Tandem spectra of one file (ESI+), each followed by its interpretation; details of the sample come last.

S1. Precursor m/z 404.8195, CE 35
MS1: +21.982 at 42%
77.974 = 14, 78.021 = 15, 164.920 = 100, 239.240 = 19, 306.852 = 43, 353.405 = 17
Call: Likely inorganic or metal-containing ion. Retention 1.2 min.

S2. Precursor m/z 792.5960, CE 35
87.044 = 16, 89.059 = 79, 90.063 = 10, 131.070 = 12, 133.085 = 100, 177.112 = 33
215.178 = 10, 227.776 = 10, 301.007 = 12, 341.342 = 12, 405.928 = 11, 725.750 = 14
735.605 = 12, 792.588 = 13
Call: Fragments with one fitting formula: 133.085 C6H13O3+, 131.070 C6H11O3+, 89.059 C4H9O2+, 87.044 C4H7O2+. Often a marker: 133.085 (polyethylene glycol unit), 89.059 (polyethylene glycol unit); isomers are possible. No formula scored well. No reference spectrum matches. Retention 1.2 min.

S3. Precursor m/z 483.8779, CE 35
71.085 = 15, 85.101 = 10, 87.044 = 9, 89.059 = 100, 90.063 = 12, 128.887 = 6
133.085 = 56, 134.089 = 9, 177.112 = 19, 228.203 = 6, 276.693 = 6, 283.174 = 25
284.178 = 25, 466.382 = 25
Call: Fragments with one fitting formula: 133.085 C6H13O3+, 89.059 C4H9O2+, 87.044 C4H7O2+, 85.101 C6H13+, 71.085 C5H11+. Often a marker: 133.085 (polyethylene glycol unit), 89.059 (polyethylene glycol unit); isomers are possible. No formula scored well. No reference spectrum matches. The spectrum may be mixed. Retention 1.3 min.

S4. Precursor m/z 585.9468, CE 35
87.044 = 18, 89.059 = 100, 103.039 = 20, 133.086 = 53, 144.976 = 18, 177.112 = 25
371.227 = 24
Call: Fragments with one fitting formula: 133.086 C6H13O3+, 103.039 C4H7O3+, 89.059 C4H9O2+, 87.044 C4H7O2+. Often a marker: 133.086 (polyethylene glycol unit), 89.059 (polyethylene glycol unit); isomers are possible. No formula scored well. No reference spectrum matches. Retention 1.3 min.

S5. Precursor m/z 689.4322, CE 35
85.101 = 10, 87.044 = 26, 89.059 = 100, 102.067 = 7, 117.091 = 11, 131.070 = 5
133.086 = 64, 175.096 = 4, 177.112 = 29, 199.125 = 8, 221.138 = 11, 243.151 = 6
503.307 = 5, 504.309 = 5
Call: Fragments with one fitting formula: 133.086 C6H13O3+, 117.091 C6H13O2+, 89.059 C4H9O2+, 87.044 C4H7O2+, 85.101 C6H13+. Often a marker: 133.086 (polyethylene glycol unit), 89.059 (polyethylene glycol unit); isomers are possible. No formula scored well. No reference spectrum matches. The spectrum may be mixed. Retention 1.3 min.

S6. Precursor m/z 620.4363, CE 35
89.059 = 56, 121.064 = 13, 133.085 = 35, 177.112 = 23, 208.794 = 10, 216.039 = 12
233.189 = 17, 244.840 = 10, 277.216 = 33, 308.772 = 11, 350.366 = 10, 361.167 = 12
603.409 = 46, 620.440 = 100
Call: Losses from the precursor: NH3 to 603.409. Fragments with one fitting formula: 133.085 C6H13O3+, 121.064 C8H9O+, 89.059 C4H9O2+. Often a marker: 133.085 (polyethylene glycol unit), 89.059 (polyethylene glycol unit); isomers are possible. No formula scored well. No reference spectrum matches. The spectrum may be mixed. Retention 1.3 min.

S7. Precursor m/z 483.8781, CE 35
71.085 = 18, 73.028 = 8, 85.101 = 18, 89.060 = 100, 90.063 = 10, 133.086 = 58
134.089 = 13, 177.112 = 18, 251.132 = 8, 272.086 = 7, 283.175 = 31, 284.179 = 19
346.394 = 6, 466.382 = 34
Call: Fragments with one fitting formula: 133.086 C6H13O3+, 89.060 C4H9O2+, 85.101 C6H13+, 73.028 C3H5O2+, 71.085 C5H11+. Often a marker: 133.086 (polyethylene glycol unit), 89.060 (polyethylene glycol unit); isomers are possible. No formula scored well. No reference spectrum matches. The spectrum may be mixed. Retention 1.3 min.

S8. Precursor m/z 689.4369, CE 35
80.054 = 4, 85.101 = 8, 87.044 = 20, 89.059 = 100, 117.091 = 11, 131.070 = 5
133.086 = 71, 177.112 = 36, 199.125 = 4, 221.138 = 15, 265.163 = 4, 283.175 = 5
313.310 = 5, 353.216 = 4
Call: Tentative formulas, best first: C36H66O10P+ 0.50; C38H61N2O9+ 0.12. Top candidate: [M+H]+ of C36H65O10P. Under C36H66O10P+: peaks explained: 313.310 C20H41O2+, 283.175 C12H27O7+, 265.163 C12H25O6+, 131.070 C6H11O3+, 117.091 C6H13O2+, 87.044 C4H7O2+, 85.101 C6H13+. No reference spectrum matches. The spectrum may be mixed. Retention 1.4 min.

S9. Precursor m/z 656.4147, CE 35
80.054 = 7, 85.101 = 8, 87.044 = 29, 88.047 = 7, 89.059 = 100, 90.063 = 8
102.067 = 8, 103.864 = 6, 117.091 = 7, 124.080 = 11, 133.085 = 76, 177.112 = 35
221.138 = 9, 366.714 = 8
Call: Tentative formulas, best first: C38H58NO8+ 0.64. Under C38H58NO8+: main product ions: 117.091 C6H13O2+, 87.044 C4H7O2+, 85.101 C6H13+. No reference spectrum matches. The spectrum may be mixed. Retention 1.4 min.

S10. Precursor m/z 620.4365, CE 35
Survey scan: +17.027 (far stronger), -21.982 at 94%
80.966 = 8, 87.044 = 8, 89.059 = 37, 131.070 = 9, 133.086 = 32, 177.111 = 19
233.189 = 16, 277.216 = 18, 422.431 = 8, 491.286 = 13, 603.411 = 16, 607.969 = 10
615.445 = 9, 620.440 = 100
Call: Losses from the precursor: NH3 to 603.411. Fragments with one fitting formula: 133.086 C6H13O3+, 131.070 C6H11O3+, 89.059 C4H9O2+, 87.044 C4H7O2+. Often a marker: 133.086 (polyethylene glycol unit), 89.059 (polyethylene glycol unit); isomers are possible. No formula scored well. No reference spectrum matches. Retention 1.4 min.

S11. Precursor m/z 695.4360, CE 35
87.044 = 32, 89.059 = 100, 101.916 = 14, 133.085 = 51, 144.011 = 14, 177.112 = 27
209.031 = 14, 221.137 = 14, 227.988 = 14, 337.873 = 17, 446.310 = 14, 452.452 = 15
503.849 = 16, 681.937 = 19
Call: Fragments with one fitting formula: 133.085 C6H13O3+, 89.059 C4H9O2+, 87.044 C4H7O2+. Often a marker: 133.085 (polyethylene glycol unit), 89.059 (polyethylene glycol unit); isomers are possible. No formula scored well. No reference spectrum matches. Retention 1.4 min.

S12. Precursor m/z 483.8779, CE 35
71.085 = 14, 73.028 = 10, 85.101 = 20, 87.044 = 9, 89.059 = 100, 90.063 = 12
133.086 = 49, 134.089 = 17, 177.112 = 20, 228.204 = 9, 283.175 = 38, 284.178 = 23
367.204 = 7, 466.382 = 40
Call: Fragments with one fitting formula: 133.086 C6H13O3+, 89.059 C4H9O2+, 87.044 C4H7O2+, 85.101 C6H13+, 73.028 C3H5O2+, 71.085 C5H11+. Often a marker: 133.086 (polyethylene glycol unit), 89.059 (polyethylene glycol unit); isomers are possible. No formula scored well. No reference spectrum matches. The spectrum may be mixed. Retention 1.4 min.

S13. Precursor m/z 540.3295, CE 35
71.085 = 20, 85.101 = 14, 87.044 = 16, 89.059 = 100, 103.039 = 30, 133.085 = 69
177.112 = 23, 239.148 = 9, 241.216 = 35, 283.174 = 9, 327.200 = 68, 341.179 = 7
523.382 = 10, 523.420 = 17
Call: Fragments with one fitting formula: 133.085 C6H13O3+, 103.039 C4H7O3+, 89.059 C4H9O2+, 87.044 C4H7O2+, 85.101 C6H13+, 71.085 C5H11+. Often a marker: 133.085 (polyethylene glycol unit), 89.059 (polyethylene glycol unit); isomers are possible. Tentative formulas, best first: C25H51NO9P+ 0.46. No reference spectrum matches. Retention 1.5 min.

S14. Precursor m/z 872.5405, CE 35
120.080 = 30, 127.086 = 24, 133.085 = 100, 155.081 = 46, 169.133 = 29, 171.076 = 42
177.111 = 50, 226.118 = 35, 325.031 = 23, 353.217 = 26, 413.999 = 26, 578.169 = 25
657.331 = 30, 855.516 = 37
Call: Fragments with one fitting formula: 171.076 C7H11N2O3+, 169.133 C9H17N2O+, 155.081 C7H11N2O2+, 133.085 C6H13O3+, 127.086 C6H11N2O+, 120.080 C8H10N+. Often a marker: 133.085 (polyethylene glycol unit), 120.080 (phenylalanine immonium); isomers are possible. No formula scored well. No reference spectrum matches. Retention 1.6 min.

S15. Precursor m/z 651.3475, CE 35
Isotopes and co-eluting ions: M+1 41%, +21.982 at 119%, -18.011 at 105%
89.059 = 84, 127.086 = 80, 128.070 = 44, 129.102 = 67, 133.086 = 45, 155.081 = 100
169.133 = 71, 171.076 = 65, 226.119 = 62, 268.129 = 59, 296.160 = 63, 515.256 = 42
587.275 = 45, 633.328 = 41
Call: Fragments with one fitting formula: 171.076 C7H11N2O3+, 169.133 C9H17N2O+, 155.081 C7H11N2O2+, 133.086 C6H13O3+, 129.102 C6H13N2O+, 128.070 C6H10NO2+, 127.086 C6H11N2O+, 89.059 C4H9O2+. Often a marker: 133.086 (polyethylene glycol unit), 89.059 (polyethylene glycol unit); isomers are possible. Tentative formulas, best first: C33H51N2O11+ 0.31. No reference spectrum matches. Retention 1.7 min.

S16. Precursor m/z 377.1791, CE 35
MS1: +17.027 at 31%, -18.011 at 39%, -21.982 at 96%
70.065 = 4 <C4H8N+>, 86.060 = 2 <C4H8NO+>, 86.096 = 3 <C5H12N+>, 89.059 = 2 <C4H9O2+>, 120.080 = 2 <C8H10N+>, 133.086 = 2 <C6H13O3+>
151.084 = 2 <C6H12N2NaO+>, 195.122 = 3 <C8H19O5+>, 221.089 = 5 <C9H14N2NaO3+>, 264.131 = 5 <C11H19N3NaO3+>, 278.110 = 10 <C11H17N3NaO4+ loss of C5H9NO>, 317.119 = 6
359.168 = 2 <C16H24N4NaO4+ loss of H2O>, 377.178 = 100 <C16H26N4NaO5+ precursor>
Call: Tentative composition C16H26N4NaO5+. Retention 1.7 min.

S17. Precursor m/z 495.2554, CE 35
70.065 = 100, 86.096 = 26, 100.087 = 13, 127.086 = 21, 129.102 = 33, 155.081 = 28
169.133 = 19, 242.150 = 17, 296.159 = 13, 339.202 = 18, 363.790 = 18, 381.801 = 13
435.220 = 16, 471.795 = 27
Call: Fragments with one fitting formula: 169.133 C9H17N2O+, 155.081 C7H11N2O2+, 129.102 C6H13N2O+, 127.086 C6H11N2O+, 100.087 C4H10N3+, 86.096 C5H12N+, 70.065 C4H8N+. Often a marker: 86.096 (leucine or isoleucine immonium), 70.065 (proline immonium); isomers are possible. Tentative formulas, best first: C22H35N6O7+ 0.10. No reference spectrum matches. The spectrum may be mixed. Retention 1.7 min.

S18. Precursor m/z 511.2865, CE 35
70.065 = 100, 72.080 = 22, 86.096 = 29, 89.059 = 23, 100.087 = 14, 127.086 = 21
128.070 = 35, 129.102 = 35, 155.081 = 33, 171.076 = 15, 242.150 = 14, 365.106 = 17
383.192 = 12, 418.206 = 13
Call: Fragments with one fitting formula: 171.076 C7H11N2O3+, 155.081 C7H11N2O2+, 129.102 C6H13N2O+, 128.070 C6H10NO2+, 127.086 C6H11N2O+, 100.087 C4H10N3+, 89.059 C4H9O2+, 86.096 C5H12N+, 72.080 C4H10N+, 70.065 C4H8N+. Often a marker: 89.059 (polyethylene glycol unit), 86.096 (leucine or isoleucine immonium), 70.065 (proline immonium); isomers are possible. Tentative formulas, best first: C23H39N6O7+ 0.19. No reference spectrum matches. The spectrum may be mixed. Retention 1.7 min.

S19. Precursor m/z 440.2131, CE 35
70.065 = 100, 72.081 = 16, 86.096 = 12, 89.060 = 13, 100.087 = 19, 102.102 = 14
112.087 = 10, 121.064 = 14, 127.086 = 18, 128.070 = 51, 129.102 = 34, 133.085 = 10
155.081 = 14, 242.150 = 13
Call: Fragments with one fitting formula: 155.081 C7H11N2O2+, 133.085 C6H13O3+, 129.102 C6H13N2O+, 128.070 C6H10NO2+, 127.086 C6H11N2O+, 121.064 C8H9O+, 112.087 C5H10N3+, 102.102 C4H12N3+, 100.087 C4H10N3+, 89.060 C4H9O2+, 86.096 C5H12N+, 72.081 C4H10N+, 70.065 C4H8N+. Often a marker: 70.065 (proline immonium); isomers are possible. No formula scored well. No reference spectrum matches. The spectrum may be mixed. Retention 1.7 min.

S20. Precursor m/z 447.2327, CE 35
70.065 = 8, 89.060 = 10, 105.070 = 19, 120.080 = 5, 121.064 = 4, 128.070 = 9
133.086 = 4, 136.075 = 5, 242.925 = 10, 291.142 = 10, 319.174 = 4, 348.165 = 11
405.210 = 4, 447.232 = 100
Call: Fragments with one fitting formula: 136.075 C8H10NO+, 133.086 C6H13O3+, 128.070 C6H10NO2+, 121.064 C8H9O+, 120.080 C8H10N+, 105.070 C8H9+, 89.060 C4H9O2+, 70.065 C4H8N+. Often a marker: 136.075 (tyrosine immonium), 133.086 (polyethylene glycol unit), 120.080 (phenylalanine immonium); isomers are possible. No formula scored well. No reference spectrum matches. The spectrum may be mixed. Retention 1.7 min.

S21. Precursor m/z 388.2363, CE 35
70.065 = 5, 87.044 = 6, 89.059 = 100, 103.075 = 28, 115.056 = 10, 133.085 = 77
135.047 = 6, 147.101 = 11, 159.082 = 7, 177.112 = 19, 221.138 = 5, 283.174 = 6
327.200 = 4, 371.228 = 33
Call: Fragments with one fitting formula: 147.101 C7H15O3+, 133.085 C6H13O3+, 103.075 C5H11O2+, 89.059 C4H9O2+, 87.044 C4H7O2+, 70.065 C4H8N+. Often a marker: 133.085 (polyethylene glycol unit), 89.059 (polyethylene glycol unit); isomers are possible. No formula scored well. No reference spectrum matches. The spectrum may be mixed. Retention 1.7 min.

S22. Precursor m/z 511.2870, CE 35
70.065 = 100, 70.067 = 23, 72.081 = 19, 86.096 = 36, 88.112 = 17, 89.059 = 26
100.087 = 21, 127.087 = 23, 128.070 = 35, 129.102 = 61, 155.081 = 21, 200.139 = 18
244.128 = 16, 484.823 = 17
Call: Fragments with one fitting formula: 155.081 C7H11N2O2+, 129.102 C6H13N2O+, 128.070 C6H10NO2+, 127.087 C6H11N2O+, 100.087 C4H10N3+, 89.059 C4H9O2+, 88.112 C5H14N+, 86.096 C5H12N+, 72.081 C4H10N+, 70.065 C4H8N+. Often a marker: 89.059 (polyethylene glycol unit), 86.096 (leucine or isoleucine immonium), 70.065 (proline immonium); isomers are possible. Tentative formulas, best first: C23H39N6O7+ 0.11. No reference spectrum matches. Retention 1.7 min.

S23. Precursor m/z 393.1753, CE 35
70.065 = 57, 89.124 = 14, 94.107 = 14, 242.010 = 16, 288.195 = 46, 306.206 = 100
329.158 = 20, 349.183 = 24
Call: Tentative composition C18H25N4O6+. A better scan would help confirm this. The spectrum may be mixed. Retention 1.8 min.

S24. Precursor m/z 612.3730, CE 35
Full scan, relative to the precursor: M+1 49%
86.096 = 19, 87.044 = 21 <C4H7O2+>, 89.059 = 100 <C4H9O2+>, 105.070 = 100 <C8H9+>, 121.064 = 45 <C8H9O+>, 133.086 = 83 <C6H13O3+>
147.080 = 17 <C10H11O+>, 160.108 = 13, 177.112 = 30 <C8H17O4+>, 225.126 = 11 <C16H17O+>, 269.152 = 27 <C18H21O2+>, 270.897 = 8
525.282 = 8, 595.346 = 27 <C32H51O10+ loss of NH3>
Call: C32H54NO10+; most likely C32H50O10 as [M+NH4]+. No structure assigned. Retention 1.8 min.
Chance of each structure for C32H50O10 [M+NH4]+: CC(c1ccccc1)c1ccc(OCCOCCOCCOCCOCCOCCOCCOCCOCCO)cc1 (in silico) (0.09) | OCCOCCOCCOCCOCCOCCOCCOCCOCCOc1ccccc1CCc1ccccc1 (in silico) (0.03) | none of these (0.88)

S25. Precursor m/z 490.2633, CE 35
70.065 = 55 <C4H8N+>, 87.044 = 34 <C4H7O2+>, 89.059 = 37, 103.075 = 41 <C5H11O2+>, 104.118 = 31 <C4H14N3+>, 128.070 = 73 <C6H10NO2+>
136.039 = 100 <C7H6NO2+>, 174.953 = 30, 347.770 = 32, 429.118 = 30, 430.207 = 38 <C21H28N5O5+ loss of C3H8O>, 473.145 = 83
474.576 = 34, 490.263 = 96 <C24H36N5O6+ precursor>
Call: Tentative composition C24H36N5O6+. A better scan would help confirm this. The spectrum may be mixed. Retention 1.8 min.

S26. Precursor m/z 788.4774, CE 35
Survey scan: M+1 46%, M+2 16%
87.044 = 13 <C4H7O2+>, 89.059 = 64 <C4H9O2+>, 105.070 = 100 <C8H9+>, 121.064 = 70 <C8H9O+>, 131.070 = 9 <C6H11O3+>, 131.085 = 15 <C10H11+>
133.086 = 68 <C6H13O3+>, 147.080 = 25 <C10H11O+>, 177.112 = 31 <C8H17O4+>, 225.127 = 19 <C16H17O+>, 269.153 = 44 <C18H21O2+>, 313.179 = 16 <C20H25O3+>
771.451 = 39 <C40H67O14+ loss of NH3>, 788.477 = 56 <C40H70NO14+ precursor>
Call: C40H70NO14+; most likely C40H66O14 as [M+NH4]+. No structure assigned. Retention 1.8 min.

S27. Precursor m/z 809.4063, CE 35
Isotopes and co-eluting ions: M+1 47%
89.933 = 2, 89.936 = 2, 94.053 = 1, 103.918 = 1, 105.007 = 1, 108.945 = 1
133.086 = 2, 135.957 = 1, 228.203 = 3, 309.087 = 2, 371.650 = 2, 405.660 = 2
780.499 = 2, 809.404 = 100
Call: Tentative composition C40H66KO14+. Another ion of the same compound would help confirm this. Retention 1.8 min.

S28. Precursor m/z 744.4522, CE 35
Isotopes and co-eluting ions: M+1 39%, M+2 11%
87.044 = 13 <C4H7O2+>, 89.059 = 64 <C4H9O2+>, 105.070 = 100 <C8H9+>, 121.064 = 86 <C8H9O+>, 131.085 = 13 <C10H11+>, 133.086 = 87 <C6H13O3+>
147.080 = 16 <C10H11O+>, 177.112 = 40 <C8H17O4+>, 223.111 = 12 <C16H15O+>, 225.127 = 18 <C16H17O+>, 269.153 = 50 <C18H21O2+>, 313.179 = 13 <C20H25O3+>
727.426 = 38 <C38H63O13+ loss of NH3>, 744.452 = 53 <C38H66NO13+ precursor>
Call: C38H66NO13+; most likely C38H62O13 as [M+NH4]+. No structure assigned. Retention 1.9 min.

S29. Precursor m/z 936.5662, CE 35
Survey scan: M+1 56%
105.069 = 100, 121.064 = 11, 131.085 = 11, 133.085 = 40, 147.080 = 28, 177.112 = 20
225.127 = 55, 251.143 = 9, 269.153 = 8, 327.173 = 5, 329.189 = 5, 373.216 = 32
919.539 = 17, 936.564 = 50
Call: Losses from the precursor: NH3 to 919.539. Fragments with one fitting formula: 133.085 C6H13O3+, 131.085 C10H11+, 121.064 C8H9O+, 105.069 C8H9+. Often a marker: 133.085 (polyethylene glycol unit); isomers are possible. No formula scored well. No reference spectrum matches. Retention 1.9 min.

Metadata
Acquired on: Obitrap ID-X Tribrid
Method: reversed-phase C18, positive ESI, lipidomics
Run type: pooled QC
Run details: material: Bone
Title: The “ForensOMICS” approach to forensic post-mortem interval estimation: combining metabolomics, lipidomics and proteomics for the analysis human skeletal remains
